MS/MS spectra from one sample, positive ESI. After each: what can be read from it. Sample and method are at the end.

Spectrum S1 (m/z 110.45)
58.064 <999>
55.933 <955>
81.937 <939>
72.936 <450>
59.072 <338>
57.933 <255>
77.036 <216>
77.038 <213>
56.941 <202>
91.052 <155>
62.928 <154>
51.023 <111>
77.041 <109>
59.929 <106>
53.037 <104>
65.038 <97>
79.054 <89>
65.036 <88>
Formula: undetermined. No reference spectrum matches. Elutes at 15.5 min.

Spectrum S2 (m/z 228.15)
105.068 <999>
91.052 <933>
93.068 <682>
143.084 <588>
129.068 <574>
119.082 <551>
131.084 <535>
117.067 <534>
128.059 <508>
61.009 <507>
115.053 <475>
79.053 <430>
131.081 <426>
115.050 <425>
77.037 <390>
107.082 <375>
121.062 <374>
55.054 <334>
Fragments with one fitting formula: 55.054 C4H7+. Formula: undetermined. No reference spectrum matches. Elutes at 15.5 min.

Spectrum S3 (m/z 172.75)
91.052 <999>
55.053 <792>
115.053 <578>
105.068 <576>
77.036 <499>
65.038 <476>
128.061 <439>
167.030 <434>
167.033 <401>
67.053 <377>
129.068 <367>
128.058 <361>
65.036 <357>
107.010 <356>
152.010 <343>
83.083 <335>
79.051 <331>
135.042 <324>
Formula: undetermined. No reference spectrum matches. Elutes at 15.4 min.

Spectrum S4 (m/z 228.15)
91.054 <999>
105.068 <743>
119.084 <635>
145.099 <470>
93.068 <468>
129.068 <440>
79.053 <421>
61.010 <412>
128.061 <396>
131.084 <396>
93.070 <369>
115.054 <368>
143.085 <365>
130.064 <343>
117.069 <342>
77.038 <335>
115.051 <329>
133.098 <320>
Fragments with one fitting formula: 115.054 C9H7+, 93.070 C7H9+, 77.038 C6H5+. Formula: undetermined. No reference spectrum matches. Elutes at 15.4 min.

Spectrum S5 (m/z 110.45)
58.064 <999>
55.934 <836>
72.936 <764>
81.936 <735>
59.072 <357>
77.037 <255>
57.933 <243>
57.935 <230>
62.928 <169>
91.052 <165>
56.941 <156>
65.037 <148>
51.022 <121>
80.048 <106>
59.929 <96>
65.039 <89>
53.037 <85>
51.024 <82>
Formula: undetermined. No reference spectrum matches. Elutes at 15.5 min.

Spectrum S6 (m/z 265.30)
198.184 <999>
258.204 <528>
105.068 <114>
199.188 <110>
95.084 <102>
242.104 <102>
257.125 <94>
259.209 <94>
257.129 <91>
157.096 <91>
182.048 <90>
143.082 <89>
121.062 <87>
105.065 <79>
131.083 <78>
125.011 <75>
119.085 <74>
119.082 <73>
Formula: undetermined. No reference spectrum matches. Elutes at 15.5 min.

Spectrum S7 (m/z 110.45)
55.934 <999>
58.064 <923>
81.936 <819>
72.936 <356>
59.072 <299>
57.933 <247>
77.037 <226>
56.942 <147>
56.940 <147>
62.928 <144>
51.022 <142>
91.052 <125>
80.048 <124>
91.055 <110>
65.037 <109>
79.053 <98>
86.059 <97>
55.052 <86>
Formula: undetermined. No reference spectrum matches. Elutes at 15.4 min.

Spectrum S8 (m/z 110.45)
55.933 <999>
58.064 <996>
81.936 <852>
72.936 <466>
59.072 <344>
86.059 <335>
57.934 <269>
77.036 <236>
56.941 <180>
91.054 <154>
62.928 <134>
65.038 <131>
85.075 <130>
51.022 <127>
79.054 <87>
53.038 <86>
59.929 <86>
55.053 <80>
Formula: undetermined. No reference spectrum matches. Elutes at 15.4 min.

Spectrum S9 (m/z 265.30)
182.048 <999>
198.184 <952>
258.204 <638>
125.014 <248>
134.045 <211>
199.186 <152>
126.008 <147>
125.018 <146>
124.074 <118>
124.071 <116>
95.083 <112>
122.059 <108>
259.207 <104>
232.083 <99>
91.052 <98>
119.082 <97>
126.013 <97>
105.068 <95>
Formula: undetermined. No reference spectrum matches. Elutes at 15.4 min.

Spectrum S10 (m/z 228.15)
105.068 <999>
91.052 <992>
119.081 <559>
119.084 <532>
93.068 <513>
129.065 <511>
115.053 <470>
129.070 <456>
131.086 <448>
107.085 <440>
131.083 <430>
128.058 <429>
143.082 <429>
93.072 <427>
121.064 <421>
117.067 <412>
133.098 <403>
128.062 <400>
Fragments with one fitting formula: 129.070 C10H9+. Formula: undetermined. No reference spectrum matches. Elutes at 15.5 min.

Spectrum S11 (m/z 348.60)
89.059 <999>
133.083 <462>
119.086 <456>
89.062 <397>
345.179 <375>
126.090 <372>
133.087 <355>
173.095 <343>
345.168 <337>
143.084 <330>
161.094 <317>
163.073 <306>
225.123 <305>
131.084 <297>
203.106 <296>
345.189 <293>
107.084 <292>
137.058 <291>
Fragments with one fitting formula: 119.086 C9H11+, 89.059 C4H9O2+. Formula: undetermined. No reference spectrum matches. Elutes at 15.4 min.

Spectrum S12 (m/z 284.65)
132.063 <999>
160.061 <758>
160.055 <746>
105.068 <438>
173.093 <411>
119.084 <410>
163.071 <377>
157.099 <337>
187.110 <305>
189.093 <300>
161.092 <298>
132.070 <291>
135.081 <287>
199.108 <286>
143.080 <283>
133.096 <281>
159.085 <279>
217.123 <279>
Formula: undetermined. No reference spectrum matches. Elutes at 15.5 min.

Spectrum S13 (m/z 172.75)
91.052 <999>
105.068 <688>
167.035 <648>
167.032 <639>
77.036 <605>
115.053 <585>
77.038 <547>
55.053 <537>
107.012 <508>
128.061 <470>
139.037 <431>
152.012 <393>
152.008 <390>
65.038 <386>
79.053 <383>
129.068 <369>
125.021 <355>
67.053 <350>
Formula: undetermined. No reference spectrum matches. Elutes at 15.5 min.

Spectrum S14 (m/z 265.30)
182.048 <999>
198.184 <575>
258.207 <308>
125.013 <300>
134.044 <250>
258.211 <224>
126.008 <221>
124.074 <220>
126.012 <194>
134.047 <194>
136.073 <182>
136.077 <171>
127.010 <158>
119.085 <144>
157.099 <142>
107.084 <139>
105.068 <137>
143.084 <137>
Formula: undetermined. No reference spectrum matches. Elutes at 15.4 min.

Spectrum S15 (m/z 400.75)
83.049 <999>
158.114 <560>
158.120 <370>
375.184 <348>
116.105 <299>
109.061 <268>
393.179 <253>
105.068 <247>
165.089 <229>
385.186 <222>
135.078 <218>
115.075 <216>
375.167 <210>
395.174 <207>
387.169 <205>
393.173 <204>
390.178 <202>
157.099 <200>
Fragments with one fitting formula: 115.075 C6H11O2+, 83.049 C5H7O+. Formula: undetermined. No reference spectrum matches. Elutes at 15.4 min.

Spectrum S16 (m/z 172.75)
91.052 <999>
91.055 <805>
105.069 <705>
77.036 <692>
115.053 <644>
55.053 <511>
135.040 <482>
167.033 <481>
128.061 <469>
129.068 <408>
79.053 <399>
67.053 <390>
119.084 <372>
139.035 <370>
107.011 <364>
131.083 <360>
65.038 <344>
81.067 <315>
Formula: undetermined. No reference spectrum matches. Elutes at 15.5 min.

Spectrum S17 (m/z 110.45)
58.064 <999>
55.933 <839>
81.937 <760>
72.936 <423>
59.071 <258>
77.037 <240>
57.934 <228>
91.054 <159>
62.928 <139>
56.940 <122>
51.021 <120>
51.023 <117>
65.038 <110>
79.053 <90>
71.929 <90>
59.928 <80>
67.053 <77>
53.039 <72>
Formula: undetermined. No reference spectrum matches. Elutes at 15.5 min.

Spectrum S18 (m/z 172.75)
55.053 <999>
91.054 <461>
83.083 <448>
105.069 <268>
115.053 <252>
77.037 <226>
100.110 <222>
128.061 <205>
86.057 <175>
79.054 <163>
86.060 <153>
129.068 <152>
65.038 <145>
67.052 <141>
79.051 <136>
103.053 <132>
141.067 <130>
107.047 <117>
Formula: undetermined. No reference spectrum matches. Elutes at 15.4 min.

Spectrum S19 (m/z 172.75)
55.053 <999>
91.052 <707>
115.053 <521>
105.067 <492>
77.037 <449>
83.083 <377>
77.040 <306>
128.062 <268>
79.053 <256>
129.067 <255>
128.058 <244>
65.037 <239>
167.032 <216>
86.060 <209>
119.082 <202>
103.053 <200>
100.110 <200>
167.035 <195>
Formula: undetermined. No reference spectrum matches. Elutes at 15.4 min.

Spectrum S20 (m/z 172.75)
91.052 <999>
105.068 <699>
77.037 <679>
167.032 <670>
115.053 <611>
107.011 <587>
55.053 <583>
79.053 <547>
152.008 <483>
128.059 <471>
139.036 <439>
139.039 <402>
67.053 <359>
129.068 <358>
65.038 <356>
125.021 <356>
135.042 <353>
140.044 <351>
Formula: undetermined. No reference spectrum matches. Elutes at 15.5 min.

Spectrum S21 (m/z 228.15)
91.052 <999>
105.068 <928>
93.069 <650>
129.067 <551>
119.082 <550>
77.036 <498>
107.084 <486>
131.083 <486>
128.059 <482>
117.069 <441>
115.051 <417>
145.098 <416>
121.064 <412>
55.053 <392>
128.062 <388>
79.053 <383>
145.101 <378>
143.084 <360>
Formula: undetermined. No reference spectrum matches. Elutes at 15.5 min.

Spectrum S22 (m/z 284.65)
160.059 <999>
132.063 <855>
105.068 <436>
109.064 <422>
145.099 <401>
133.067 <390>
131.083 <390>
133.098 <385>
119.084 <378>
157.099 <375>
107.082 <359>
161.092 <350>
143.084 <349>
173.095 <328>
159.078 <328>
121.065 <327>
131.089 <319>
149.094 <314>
Formula: undetermined. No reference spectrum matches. Elutes at 15.5 min.

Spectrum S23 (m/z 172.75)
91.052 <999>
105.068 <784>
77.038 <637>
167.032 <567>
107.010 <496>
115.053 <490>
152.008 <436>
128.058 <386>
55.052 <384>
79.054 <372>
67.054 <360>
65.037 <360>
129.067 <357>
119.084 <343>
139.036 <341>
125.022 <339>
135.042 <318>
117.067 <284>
Formula: undetermined. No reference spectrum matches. Elutes at 15.5 min.

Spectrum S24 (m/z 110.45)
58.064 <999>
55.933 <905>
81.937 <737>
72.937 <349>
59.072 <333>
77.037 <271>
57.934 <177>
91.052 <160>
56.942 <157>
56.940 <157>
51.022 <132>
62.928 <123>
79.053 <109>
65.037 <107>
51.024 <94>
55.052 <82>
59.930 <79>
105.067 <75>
Formula: undetermined. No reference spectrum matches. Elutes at 15.5 min.

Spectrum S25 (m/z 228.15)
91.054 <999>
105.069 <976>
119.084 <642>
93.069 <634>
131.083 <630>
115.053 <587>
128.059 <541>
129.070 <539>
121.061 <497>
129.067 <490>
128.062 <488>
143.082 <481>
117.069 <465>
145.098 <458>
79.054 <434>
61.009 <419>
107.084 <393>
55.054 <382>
Fragments with one fitting formula: 129.070 C10H9+, 79.054 C6H7+, 55.054 C4H7+. Formula: undetermined. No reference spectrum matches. Elutes at 15.5 min.

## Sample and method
Species named by the depositors: Water
Study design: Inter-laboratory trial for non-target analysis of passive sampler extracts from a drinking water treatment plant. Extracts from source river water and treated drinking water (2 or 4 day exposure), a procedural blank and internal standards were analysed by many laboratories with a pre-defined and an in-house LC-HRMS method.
Method: in-house method, reversed-phase LC-HRMS
Material: river water passive sampler extract
